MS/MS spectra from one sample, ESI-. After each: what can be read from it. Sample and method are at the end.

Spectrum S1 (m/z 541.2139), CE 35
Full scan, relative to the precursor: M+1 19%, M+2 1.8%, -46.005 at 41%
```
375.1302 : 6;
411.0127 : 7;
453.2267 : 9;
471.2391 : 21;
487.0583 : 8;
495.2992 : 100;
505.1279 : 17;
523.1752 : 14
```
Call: Tentative composition C22H37O15-. This scan alone may not settle the call. Some main peaks are unassigned, so the spectrum may be mixed. RT 1852 s.

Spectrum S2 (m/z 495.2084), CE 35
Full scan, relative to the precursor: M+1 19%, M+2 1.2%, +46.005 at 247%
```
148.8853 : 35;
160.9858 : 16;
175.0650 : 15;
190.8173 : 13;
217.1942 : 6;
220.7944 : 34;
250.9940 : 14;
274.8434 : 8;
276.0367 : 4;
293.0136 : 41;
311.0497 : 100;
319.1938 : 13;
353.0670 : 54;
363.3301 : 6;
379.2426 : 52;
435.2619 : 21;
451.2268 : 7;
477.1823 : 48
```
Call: Tentative composition C21H35O13-. Another ion of the same compound would help confirm this. Some main peaks are unassigned, so the spectrum may be mixed. RT 1854 s.

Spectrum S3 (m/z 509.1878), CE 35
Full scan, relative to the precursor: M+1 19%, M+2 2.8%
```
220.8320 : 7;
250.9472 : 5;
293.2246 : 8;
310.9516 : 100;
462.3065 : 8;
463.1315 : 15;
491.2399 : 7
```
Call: Tentative composition C21H33O14-. This scan alone may not settle the call. RT 1855 s.

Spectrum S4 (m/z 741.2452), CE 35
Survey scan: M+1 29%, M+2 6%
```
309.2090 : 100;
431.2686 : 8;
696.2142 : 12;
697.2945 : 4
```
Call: Tentative formulas, best first: C24H46N4O20P-, score 0.28. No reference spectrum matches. RT 1858 s.

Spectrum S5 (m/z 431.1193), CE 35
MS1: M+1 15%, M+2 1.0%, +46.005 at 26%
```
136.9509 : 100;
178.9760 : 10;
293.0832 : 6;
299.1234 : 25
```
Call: Composition C18H23O12-; not identified further. This scan alone may not settle the call. Some main peaks are unassigned, so the spectrum may be mixed. RT 1861 s.

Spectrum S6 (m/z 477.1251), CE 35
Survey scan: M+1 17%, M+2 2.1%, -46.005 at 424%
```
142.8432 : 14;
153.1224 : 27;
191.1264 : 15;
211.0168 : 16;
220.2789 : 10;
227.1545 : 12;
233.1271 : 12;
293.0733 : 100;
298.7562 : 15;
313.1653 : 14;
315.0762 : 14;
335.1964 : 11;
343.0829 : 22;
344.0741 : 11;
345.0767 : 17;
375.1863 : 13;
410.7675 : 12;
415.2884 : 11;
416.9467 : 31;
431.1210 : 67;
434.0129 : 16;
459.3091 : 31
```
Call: Tentative composition C19H25O14-. Some main peaks are unassigned, so the spectrum may be mixed. RT 1864 s.

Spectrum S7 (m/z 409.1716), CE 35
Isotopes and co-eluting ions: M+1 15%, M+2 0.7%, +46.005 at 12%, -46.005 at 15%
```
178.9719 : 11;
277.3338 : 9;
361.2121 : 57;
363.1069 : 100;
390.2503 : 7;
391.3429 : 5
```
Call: Tentative composition C17H29O11-. This scan alone may not settle the call. Some main peaks are unassigned, so the spectrum may be mixed. RT 1866 s.

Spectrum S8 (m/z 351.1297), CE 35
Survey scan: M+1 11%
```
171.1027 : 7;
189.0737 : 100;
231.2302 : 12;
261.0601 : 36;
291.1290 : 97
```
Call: Composition C14H23O10-; not identified further. This scan alone may not settle the call. RT 1867 s.

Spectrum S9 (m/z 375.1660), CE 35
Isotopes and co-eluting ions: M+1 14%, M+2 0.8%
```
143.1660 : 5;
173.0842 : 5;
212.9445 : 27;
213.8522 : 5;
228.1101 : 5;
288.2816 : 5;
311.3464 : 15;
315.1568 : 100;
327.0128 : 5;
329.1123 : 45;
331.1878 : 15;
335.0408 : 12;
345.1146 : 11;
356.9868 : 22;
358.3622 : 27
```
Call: Tentative composition C17H27O9-. Another ion of the same compound would help confirm this. Some main peaks are unassigned, so the spectrum may be mixed. RT 1871 s.

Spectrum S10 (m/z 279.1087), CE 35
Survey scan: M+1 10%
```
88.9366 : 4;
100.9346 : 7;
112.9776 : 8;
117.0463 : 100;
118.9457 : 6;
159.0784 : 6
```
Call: Tentative formulas, best first: C12H15N4O4-, score 0.14. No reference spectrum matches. RT 1874 s.

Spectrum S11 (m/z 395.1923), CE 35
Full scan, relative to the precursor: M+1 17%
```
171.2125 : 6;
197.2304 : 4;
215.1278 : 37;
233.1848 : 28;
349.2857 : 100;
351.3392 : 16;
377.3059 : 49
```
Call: Composition C17H31O10-; not identified further. This scan alone may not settle the call. Some main peaks are unassigned, so the spectrum may be mixed. RT 1878 s.

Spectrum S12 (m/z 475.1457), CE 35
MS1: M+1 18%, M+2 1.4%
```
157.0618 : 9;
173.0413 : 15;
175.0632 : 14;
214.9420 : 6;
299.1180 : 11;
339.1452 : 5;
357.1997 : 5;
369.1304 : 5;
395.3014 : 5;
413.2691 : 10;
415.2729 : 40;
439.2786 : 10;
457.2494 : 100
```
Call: Composition C20H27O13-; not identified further. This scan alone may not settle the call. Some main peaks are unassigned, so the spectrum may be mixed. RT 1880 s.

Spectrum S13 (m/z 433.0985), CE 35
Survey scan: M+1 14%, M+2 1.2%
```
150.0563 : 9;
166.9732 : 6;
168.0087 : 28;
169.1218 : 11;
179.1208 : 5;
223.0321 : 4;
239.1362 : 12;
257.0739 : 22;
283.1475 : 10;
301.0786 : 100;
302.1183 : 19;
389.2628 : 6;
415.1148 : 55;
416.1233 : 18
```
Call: Composition C17H21O13-; not identified further. This scan alone may not settle the call. RT 1886 s.

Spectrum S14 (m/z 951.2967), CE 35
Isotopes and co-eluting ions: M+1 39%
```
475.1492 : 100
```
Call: Tentative composition C40H55O26-. RT 1888 s.

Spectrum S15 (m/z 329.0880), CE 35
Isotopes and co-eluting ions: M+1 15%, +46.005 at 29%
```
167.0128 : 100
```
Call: Tentative composition C14H17O9-. This scan alone may not settle the call. RT 1892 s.

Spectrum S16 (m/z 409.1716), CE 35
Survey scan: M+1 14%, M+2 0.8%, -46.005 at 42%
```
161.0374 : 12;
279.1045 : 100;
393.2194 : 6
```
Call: Composition C17H29O11-; not identified further. Another ion of the same compound would help confirm this. Some main peaks are unassigned, so the spectrum may be mixed. RT 1895 s.

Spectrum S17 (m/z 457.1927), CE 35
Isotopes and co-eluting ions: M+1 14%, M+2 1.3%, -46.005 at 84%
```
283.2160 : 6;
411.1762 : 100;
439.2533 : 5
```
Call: Tentative formulas, best first: C19H29N4O9-, score 0.09. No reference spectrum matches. RT 1897 s.

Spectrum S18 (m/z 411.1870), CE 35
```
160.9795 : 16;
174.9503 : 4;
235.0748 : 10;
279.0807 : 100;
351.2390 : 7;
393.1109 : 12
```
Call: Tentative composition C17H31O11-. Another ion of the same compound would help confirm this. Some main peaks are unassigned, so the spectrum may be mixed. The spectrum may be mixed. RT 1899 s.

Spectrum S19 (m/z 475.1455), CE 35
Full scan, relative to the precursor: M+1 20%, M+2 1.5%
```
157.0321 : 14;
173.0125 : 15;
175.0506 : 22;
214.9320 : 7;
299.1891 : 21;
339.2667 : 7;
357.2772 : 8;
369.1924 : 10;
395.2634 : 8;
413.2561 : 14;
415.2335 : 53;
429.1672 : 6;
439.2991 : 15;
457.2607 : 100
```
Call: Composition C20H27O13-; not identified further. This scan alone may not settle the call. Some main peaks are unassigned, so the spectrum may be mixed. RT 1901 s.

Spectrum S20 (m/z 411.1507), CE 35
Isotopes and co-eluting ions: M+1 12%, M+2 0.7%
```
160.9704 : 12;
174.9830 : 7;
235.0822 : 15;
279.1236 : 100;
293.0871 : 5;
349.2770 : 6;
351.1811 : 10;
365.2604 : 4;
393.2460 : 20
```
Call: Tentative composition C16H27O12-. This scan alone may not settle the call. RT 1901 s.
Assigned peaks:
  235.0822 = C9H15O7-
  279.1236 = C15H19O5-
  293.0871 = C11H17O9-

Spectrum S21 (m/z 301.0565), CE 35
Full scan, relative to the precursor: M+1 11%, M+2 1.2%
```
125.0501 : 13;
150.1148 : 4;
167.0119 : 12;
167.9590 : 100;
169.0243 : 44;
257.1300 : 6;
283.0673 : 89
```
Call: Composition C12H13O9-; not identified further. This scan alone may not settle the call. Some main peaks are unassigned, so the spectrum may be mixed. RT 1903 s.

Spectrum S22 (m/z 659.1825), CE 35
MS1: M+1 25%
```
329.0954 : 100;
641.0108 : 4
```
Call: Tentative composition C28H35O18-. This scan alone may not settle the call. RT 1909 s.

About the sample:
Listed for the study as a whole: Petroselinum crispum, blank sample
Acquired on: LTQ-FT (Thermo Fisher Scientific)
Sample metadata: organism: Petroselinum crispum; treatment: greenhouse grown, 34S labeled; cultivar: Paramount; tissue: shoot
Dataset: LC-MS analysis of parsley
Repository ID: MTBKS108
